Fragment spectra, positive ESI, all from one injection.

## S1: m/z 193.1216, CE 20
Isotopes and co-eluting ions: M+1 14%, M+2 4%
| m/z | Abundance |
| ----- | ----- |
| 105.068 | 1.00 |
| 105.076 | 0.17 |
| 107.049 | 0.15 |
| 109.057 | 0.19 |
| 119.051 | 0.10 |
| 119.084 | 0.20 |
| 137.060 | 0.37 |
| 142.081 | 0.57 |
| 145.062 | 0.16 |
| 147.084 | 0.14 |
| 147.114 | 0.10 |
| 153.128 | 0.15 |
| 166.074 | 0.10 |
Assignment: Likely formula C12H16O2 ([M+H]+, ion C12H17O2+). Much of the strong signal is not assigned to this ion. Eluted at 30 s.

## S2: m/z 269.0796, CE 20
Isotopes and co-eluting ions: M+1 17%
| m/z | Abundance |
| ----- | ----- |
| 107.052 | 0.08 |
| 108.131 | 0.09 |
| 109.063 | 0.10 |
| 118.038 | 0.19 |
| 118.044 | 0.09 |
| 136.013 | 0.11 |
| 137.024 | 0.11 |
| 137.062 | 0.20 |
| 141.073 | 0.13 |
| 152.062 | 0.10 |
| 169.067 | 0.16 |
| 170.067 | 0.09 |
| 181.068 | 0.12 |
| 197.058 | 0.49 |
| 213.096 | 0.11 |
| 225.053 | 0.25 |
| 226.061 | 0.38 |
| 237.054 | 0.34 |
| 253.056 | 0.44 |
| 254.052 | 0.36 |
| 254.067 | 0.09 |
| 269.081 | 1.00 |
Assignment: Likely Formononetin, COc1ccc(-c2coc3cc(O)ccc3c2=O)cc1 or a close isomer (C16H12O4, [M+H]+). Eluted at 25 s.

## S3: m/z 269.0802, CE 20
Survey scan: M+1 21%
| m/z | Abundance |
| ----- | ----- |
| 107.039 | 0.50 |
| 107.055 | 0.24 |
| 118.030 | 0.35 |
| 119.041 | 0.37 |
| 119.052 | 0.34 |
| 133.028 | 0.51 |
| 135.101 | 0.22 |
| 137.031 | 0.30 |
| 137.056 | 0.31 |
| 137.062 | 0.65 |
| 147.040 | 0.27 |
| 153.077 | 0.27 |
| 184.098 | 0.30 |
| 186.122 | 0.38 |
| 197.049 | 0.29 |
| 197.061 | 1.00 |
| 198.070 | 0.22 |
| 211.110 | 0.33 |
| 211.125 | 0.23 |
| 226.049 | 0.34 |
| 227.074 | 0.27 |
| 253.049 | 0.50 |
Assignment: The ion is C16H13O4+. A better scan would help confirm this. Much of the strong signal is not assigned to this ion. Eluted at 30 s.

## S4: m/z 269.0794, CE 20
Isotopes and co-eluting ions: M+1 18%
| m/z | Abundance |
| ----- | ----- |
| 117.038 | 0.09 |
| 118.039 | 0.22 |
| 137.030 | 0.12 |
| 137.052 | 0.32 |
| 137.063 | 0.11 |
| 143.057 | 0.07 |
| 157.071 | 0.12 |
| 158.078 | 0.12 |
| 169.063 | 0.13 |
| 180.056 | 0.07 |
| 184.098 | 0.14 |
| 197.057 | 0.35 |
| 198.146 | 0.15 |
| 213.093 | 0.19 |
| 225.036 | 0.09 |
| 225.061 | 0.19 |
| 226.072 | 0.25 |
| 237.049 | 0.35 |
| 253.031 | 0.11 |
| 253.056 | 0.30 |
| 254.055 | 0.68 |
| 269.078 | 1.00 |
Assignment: Tentatively Formononetin, COc1ccc(-c2coc3cc(O)ccc3c2=O)cc1 or a related isomer (C16H12O4, [M+H]+). Much of the strong signal is not assigned to this ion. Eluted at 29 s.

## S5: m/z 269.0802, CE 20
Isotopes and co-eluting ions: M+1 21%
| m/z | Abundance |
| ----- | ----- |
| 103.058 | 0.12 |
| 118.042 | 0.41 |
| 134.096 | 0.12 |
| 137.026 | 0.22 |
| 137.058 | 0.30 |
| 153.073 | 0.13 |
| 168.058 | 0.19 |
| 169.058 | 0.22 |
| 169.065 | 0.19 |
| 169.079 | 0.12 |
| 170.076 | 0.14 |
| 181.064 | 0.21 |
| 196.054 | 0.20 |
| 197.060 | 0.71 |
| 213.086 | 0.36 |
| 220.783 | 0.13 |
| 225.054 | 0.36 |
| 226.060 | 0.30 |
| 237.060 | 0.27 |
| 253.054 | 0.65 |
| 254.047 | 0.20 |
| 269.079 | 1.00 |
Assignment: Tentatively Formononetin, COc1ccc(-c2coc3cc(O)ccc3c2=O)cc1 or a related isomer (C16H12O4, [M+H]+). Eluted at 30 s.

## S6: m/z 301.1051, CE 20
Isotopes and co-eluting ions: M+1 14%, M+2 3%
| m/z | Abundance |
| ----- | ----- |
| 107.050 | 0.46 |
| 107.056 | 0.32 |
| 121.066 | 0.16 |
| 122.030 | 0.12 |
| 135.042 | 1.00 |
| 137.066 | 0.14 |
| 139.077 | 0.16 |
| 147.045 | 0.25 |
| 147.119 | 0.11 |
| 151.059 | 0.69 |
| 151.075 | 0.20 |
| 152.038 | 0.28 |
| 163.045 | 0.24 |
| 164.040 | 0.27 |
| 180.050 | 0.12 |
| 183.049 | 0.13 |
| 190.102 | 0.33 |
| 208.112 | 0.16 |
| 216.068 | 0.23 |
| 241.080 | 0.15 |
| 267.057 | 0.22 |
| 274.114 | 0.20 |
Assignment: The ion is C17H17O5+. A better scan would help confirm this. Much of the strong signal is not assigned to this ion. Eluted at 31 s.

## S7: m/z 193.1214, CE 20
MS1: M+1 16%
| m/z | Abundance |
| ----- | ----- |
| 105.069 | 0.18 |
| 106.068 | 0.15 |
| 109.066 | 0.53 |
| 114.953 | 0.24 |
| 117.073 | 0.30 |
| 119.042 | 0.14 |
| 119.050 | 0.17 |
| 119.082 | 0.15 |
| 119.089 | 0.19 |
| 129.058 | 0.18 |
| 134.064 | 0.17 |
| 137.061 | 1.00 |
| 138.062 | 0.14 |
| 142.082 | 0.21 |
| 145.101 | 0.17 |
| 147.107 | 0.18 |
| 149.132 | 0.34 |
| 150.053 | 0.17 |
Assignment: Tentative composition C12H17O2+. Estimated probability 0.79. Eluted at 31 s.
Fragment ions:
105.069 C8H9+ (C4H8O2 lost)
109.066 C7H9O+ (C5H8O lost)
119.050 C8H7O+ (C4H10O lost)
137.061 C8H9O2+ (C4H8 lost)
145.101 C11H13+ (CH4O2 lost)
149.132 C11H17+ (CO2 lost)

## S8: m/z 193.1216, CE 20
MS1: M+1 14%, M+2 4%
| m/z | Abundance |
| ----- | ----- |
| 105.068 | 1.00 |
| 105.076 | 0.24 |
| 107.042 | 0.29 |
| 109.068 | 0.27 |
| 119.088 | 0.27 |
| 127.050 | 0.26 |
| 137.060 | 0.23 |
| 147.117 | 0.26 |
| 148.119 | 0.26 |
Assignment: The ion is C12H17O2+. Much of the strong signal is not assigned to this ion. Eluted at 30 s.

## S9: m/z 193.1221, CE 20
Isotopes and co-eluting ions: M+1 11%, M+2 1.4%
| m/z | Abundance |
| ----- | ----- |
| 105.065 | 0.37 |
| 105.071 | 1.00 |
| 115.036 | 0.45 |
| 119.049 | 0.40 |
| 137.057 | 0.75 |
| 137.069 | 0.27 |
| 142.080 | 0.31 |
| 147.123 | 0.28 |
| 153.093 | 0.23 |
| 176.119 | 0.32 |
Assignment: Tentative composition C12H17O2+. A better scan would help confirm this. Much of the strong signal is not assigned to this ion. Eluted at 33 s.

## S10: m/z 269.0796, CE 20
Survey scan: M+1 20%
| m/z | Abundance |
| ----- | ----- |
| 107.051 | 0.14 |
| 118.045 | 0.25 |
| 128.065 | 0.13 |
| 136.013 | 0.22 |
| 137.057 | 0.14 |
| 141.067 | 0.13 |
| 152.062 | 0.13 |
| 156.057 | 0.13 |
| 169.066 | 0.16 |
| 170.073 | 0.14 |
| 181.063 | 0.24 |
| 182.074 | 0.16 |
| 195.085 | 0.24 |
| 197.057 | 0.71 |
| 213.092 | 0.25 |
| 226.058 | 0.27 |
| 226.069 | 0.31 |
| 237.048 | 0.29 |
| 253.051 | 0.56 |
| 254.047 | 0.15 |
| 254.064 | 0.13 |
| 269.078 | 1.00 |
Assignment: The ion is C16H13O4+. Eluted at 27 s.

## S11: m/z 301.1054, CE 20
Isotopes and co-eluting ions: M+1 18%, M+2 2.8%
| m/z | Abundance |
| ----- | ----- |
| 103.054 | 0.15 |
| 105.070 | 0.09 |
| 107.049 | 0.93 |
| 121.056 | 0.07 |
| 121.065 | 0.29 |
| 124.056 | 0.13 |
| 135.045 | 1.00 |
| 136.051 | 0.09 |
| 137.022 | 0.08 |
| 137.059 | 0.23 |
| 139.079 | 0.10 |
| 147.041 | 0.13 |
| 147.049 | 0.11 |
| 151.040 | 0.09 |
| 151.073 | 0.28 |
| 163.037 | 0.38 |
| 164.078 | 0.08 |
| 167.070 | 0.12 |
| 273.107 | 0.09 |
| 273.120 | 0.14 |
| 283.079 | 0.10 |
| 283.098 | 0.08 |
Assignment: Likely formula C17H16O5 ([M+H]+, ion C17H17O5+). A better scan would help confirm this. Estimated probability 0.93. Eluted at 25 s.
Fragment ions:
103.054 C8H7+
105.070 C8H9+
107.049 C7H7O+
121.065 C8H9O+
135.045 C8H7O2+
137.022 C7H5O3+
137.059 C8H9O2+
151.040 C8H7O3+
163.037 C9H7O3+
167.070 C9H11O3+
283.098 C17H15O4+ (H2O lost)
Structure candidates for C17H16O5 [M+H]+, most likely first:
0.10 COc1ccc(C2COc3cc(O)ccc3C2=O)c(OC)c1
0.90 not listed

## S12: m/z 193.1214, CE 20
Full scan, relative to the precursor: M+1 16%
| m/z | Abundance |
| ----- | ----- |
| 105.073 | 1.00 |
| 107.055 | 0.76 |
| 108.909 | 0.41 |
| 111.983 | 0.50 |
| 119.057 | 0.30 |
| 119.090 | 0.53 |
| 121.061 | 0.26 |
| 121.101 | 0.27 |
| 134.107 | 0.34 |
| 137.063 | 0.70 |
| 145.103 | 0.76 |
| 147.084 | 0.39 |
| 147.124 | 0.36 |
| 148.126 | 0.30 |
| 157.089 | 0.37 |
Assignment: The ion is C12H17O2+. A better scan would help confirm this. Much of the strong signal is not assigned to this ion. Eluted at 31 s.

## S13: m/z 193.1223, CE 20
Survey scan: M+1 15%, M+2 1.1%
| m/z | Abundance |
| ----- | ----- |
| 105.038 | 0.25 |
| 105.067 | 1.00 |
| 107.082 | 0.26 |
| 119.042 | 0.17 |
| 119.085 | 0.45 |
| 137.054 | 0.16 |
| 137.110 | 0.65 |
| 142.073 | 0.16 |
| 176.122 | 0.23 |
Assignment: The ion is C12H17O2+. A better scan would help confirm this. Much of the strong signal is not assigned to this ion. Eluted at 32 s.

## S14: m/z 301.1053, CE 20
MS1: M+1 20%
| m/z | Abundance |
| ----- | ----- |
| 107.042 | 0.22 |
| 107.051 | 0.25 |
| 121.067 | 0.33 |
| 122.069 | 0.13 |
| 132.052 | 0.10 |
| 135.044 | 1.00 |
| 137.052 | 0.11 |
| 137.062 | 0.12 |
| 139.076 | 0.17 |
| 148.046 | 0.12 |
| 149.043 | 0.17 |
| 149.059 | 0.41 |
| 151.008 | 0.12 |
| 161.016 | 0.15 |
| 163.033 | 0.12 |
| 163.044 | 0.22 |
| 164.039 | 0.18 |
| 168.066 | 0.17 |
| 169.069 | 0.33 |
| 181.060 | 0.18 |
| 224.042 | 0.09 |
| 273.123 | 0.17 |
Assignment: Tentative composition C17H17O5+. Much of the strong signal is not assigned to this ion. Eluted at 30 s.

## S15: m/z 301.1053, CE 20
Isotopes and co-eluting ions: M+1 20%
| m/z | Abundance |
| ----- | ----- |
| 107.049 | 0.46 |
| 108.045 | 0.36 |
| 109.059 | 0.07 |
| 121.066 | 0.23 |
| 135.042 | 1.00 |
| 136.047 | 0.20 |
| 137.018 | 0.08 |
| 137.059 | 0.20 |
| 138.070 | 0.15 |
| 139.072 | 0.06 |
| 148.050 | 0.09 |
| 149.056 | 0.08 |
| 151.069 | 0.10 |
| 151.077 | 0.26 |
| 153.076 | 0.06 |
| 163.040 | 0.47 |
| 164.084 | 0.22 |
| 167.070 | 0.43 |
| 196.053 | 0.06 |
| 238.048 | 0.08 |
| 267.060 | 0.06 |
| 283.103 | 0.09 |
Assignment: Likely formula C17H16O5 ([M+H]+, ion C17H17O5+). A better scan would help confirm this. Estimated probability 0.73. Eluted at 30 s.
Fragment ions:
107.049 C7H7O+
121.066 C8H9O+
137.059 C8H9O2+
151.077 C9H11O2+
163.040 C9H7O3+
167.070 C9H11O3+

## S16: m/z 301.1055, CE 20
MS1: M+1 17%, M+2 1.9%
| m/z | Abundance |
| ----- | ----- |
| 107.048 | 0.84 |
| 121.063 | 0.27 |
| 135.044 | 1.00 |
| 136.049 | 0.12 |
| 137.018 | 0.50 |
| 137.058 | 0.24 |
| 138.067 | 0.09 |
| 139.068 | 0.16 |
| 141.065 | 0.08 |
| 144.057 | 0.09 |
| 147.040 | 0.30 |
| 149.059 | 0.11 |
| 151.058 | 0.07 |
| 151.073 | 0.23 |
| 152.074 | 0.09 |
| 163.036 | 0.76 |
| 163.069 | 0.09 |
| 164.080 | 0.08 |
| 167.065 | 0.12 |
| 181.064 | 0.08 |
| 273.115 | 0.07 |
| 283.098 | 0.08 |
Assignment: The ion is C17H17O5+. A better scan would help confirm this. Much of the strong signal is not assigned to this ion. Eluted at 29 s.

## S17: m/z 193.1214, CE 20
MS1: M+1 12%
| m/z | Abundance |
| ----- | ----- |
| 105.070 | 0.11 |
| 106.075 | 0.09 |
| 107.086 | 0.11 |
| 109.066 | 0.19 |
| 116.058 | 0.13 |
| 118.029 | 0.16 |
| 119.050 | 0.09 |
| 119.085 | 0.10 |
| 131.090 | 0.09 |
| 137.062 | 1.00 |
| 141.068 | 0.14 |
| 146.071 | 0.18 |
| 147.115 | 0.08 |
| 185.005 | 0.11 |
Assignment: The ion is C12H17O2+. A better scan would help confirm this. Much of the strong signal is not assigned to this ion. Eluted at 32 s.

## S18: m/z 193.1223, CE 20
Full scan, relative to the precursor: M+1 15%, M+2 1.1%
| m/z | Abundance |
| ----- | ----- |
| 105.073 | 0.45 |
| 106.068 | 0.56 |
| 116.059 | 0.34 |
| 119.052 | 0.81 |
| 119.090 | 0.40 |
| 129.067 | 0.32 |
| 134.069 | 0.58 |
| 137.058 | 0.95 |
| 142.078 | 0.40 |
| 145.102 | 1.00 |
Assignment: Tentative composition C12H17O2+. Much of the strong signal is not assigned to this ion. Eluted at 32 s.

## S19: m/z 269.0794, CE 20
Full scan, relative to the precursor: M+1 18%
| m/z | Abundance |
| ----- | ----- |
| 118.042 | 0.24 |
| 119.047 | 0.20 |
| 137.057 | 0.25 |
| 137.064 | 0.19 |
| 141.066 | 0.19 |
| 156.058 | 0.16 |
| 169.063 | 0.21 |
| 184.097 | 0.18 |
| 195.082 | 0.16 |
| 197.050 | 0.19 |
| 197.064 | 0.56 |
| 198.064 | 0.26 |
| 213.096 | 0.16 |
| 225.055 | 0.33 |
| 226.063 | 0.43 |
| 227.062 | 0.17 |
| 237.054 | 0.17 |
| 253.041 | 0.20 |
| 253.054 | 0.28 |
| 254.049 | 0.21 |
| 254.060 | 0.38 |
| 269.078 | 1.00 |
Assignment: The ion is C16H13O4+. Much of the strong signal is not assigned to this ion. Eluted at 29 s.

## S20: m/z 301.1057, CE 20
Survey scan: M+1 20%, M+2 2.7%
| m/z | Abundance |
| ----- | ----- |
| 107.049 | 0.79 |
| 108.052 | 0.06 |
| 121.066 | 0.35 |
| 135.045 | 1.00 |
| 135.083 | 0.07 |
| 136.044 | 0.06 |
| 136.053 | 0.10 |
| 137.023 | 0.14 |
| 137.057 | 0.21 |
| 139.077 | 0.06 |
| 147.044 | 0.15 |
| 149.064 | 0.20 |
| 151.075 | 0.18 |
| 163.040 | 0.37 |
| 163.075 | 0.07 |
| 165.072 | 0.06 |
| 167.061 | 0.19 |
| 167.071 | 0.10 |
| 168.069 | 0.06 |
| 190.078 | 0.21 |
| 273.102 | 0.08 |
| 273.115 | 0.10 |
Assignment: Likely formula C17H16O5 ([M+H]+, ion C17H17O5+). Estimated probability 0.74. Eluted at 27 s.
Fragment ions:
107.049 C7H7O+
121.066 C8H9O+
135.045 C8H7O2+
137.023 C7H5O3+
147.044 C9H7O2+
151.075 C9H11O2+
163.040 C9H7O3+
163.075 C10H11O2+
167.071 C9H11O3+
273.115 C16H17O4+ (CO lost)

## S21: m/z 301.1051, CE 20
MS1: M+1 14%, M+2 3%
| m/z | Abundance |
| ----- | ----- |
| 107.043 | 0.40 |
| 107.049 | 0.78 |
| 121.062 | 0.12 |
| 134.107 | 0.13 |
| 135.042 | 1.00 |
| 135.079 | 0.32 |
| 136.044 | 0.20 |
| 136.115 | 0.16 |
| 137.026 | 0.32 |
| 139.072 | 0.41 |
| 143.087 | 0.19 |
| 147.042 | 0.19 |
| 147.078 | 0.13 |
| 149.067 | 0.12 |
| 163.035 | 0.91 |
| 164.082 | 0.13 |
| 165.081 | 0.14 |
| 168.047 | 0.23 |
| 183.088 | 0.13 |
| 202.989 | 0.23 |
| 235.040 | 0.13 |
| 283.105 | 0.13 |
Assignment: Tentative composition C17H17O5+. Much of the strong signal is not assigned to this ion. Eluted at 31 s.

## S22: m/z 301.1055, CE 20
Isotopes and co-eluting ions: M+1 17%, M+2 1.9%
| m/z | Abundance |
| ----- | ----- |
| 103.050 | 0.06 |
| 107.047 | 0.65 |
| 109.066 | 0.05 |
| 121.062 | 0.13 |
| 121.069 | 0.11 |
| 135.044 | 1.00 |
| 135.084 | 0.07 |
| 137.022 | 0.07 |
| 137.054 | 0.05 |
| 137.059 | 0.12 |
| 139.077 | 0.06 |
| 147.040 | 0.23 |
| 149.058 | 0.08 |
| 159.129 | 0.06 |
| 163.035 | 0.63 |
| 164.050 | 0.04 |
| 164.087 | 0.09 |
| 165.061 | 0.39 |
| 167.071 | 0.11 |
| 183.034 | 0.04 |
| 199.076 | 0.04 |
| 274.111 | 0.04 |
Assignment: The ion is C17H17O5+. A better scan would help confirm this. Much of the strong signal is not assigned to this ion. Eluted at 29 s.

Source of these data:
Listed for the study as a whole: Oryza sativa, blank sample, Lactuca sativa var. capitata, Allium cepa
MS platform: Waters Xevo G2 Q-Tof
Sample metadata: tissue: leaf, stem; organism: Arachis hypogaea; growth med: soil (promix and vermiculite)
Project: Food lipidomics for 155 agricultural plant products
